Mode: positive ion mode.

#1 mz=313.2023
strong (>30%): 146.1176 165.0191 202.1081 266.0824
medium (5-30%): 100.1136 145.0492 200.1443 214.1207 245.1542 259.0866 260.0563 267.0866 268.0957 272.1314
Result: Unknown. It comes off at 3.8 min.

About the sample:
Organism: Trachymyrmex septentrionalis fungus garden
Instrument: maXis
Study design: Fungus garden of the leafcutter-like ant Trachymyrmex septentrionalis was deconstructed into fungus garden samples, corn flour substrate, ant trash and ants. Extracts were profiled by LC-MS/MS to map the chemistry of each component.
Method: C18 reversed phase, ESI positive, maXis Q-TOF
Material: ant trash material
Extract: dichloromethane:methanol 2:1
Project: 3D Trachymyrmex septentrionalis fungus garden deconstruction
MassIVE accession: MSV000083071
